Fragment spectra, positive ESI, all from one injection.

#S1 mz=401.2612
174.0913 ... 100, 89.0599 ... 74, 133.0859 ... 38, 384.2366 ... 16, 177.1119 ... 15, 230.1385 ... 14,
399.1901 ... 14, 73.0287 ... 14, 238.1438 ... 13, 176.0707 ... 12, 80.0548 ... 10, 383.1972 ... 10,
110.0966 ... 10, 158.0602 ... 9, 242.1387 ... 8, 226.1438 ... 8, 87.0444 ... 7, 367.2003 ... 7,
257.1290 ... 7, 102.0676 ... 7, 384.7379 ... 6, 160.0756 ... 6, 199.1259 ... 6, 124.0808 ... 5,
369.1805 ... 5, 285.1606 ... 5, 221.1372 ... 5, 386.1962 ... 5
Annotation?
Precursor loses NH3 to 384.2366. By mass alone: 110.0966 C7H12N+, 89.0599 C4H9O2+, 87.0444 C4H7O2+, 73.0287 C3H5O2+. Commonly read as 89.0599 (polyethylene glycol unit), though other structures fit. Elutes at 13.0 min.

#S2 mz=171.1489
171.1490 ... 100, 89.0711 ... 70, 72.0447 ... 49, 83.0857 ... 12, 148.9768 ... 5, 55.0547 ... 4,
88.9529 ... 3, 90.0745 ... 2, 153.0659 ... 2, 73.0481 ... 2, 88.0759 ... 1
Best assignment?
Main product ions: 89.0711 C3H9N2O+, 83.0857 C6H11+, 72.0447 C3H6NO+, 55.0547 C4H7+. Ion C9H19N2O+, likely [M+H]+ of C9H18N2O; structure open. (p = 0.89). Elutes at 13.0 min.
Structure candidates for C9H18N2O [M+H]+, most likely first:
- 3-Cyclohexyl-1,1-dimethylurea, CN(C)C(=O)NC1CCCCC1, p=0.14
- other, p=0.86

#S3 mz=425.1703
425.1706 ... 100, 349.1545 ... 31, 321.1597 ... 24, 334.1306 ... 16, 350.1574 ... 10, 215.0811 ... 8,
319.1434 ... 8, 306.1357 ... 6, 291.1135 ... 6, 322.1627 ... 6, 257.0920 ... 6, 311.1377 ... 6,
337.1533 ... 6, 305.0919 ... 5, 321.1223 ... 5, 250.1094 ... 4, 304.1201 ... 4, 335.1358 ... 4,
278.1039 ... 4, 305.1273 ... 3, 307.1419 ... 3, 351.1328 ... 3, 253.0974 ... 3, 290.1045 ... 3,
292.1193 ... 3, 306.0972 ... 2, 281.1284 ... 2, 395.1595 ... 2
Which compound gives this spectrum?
Peaks explained: 349.1545 C21H21N2O3+, 321.1597 C20H21N2O2+, 215.0811 C12H11N2O2+. Ion C23H25N2O6+, likely [M+H]+ of C23H24N2O6; structure open. (p = 0.89). Elutes at 13.1 min.

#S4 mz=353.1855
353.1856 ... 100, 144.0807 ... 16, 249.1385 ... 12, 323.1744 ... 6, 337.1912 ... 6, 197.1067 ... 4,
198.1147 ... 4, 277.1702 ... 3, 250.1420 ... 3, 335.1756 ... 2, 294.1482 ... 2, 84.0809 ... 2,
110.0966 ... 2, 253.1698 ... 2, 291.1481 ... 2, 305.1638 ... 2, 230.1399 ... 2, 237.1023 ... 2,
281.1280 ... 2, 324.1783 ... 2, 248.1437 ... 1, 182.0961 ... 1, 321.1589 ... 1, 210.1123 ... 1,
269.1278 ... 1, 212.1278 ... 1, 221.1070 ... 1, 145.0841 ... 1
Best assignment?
Ion C21H25N2O3+, likely [M+H]+ of C21H24N2O3; structure open. (p = 0.83). Elutes at 13.1 min.

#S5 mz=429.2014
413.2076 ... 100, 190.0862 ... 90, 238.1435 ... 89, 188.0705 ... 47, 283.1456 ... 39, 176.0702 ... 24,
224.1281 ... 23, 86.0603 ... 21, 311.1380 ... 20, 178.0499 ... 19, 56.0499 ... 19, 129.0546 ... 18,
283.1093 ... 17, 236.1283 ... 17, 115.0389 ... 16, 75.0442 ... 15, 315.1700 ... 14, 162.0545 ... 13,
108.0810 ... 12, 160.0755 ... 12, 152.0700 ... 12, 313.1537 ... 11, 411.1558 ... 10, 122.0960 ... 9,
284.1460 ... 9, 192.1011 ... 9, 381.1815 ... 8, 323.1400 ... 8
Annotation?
Peaks explained: 238.1435 C13H20NO3+, 190.0862 C11H12NO2+, 188.0705 C11H10NO2+. Ion C23H29N2O6+, likely [M+H]+ of C23H28N2O6; structure open. (p = 0.84). Elutes at 13.1 min.

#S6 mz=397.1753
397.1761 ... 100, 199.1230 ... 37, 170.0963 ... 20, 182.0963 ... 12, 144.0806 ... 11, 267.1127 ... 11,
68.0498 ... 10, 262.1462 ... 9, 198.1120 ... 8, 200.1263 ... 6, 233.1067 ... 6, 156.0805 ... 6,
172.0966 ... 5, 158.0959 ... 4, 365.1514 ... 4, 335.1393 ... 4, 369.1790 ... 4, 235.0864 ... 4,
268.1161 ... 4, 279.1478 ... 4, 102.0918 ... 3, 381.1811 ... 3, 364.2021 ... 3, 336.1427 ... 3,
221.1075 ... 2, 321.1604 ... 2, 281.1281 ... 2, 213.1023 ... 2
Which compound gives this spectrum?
Ion C22H25N2O5+, likely [M+H]+ of C22H24N2O5; structure open. (p = 0.82). Elutes at 13.1 min.

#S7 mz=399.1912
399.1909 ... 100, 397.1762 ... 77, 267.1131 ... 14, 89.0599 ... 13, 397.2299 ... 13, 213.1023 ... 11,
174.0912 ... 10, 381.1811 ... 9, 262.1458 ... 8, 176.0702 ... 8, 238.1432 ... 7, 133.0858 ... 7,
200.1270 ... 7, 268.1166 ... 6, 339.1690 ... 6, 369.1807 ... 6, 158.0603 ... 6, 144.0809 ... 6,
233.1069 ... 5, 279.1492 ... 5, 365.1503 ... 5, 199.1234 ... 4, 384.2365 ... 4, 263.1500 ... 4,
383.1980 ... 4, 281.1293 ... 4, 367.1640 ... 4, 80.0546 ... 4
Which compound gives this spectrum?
Peaks explained: 267.1131 C16H15N2O2+, 213.1023 C13H13N2O+. Ion C22H27N2O5+, likely [M+H]+ of C22H26N2O5; structure open. Elutes at 13.1 min.

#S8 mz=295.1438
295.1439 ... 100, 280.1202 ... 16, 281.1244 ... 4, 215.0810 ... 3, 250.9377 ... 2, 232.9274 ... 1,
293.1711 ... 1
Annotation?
Tentative composition C18H19N2O2+. (p = 0.69). Elutes at 13.1 min.

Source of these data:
Species: Mitragyna speciosa
Acquired on: Q Exactive Plus
Run details: strain: red vein; method: positive mode, Q Exactive Plus; material: leaf
Data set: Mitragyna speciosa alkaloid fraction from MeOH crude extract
